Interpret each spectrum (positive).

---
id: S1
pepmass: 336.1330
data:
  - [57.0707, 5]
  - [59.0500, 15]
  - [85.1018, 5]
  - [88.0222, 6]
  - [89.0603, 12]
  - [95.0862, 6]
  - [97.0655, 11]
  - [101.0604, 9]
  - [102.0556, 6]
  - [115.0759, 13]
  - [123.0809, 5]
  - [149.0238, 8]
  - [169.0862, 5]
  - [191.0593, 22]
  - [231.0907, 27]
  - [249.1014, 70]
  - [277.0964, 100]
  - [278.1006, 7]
Fragments with one fitting formula: 123.0809 C8H11O+, 115.0759 C6H11O2+, 102.0556 C4H8NO2+, 101.0604 C5H9O2+, 97.0655 C6H9O+, 95.0862 C7H11+, 89.0603 C4H9O2+, 85.1018 C6H13+, 59.0500 C3H7O+, 57.0707 C4H9+. Eluted at 435 s.

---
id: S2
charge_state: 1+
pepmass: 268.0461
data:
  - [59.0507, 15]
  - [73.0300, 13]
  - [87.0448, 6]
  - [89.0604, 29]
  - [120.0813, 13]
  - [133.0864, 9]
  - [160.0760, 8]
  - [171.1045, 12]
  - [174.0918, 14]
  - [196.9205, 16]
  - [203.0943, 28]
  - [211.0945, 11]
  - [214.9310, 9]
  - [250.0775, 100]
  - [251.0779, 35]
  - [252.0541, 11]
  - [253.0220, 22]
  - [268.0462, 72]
Fragments with one fitting formula: 87.0448 C4H7O2+. Eluted at 435 s.

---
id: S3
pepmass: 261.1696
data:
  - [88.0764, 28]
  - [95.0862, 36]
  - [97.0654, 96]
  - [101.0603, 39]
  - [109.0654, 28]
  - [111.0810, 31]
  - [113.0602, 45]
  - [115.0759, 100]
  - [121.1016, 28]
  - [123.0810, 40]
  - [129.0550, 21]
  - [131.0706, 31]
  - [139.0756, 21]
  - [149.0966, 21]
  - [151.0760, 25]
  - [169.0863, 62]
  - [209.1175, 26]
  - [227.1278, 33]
Fragments with one fitting formula: 115.0759 C6H11O2+, 113.0602 C6H9O2+, 111.0810 C7H11O+, 101.0603 C5H9O2+, 97.0654 C6H9O+, 95.0862 C7H11+, 88.0764 C4H10NO+. Eluted at 435 s.

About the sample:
Source given for the study: environmental samples
Method: amino acid targeted analysis
Material: fracking fluid
Dataset: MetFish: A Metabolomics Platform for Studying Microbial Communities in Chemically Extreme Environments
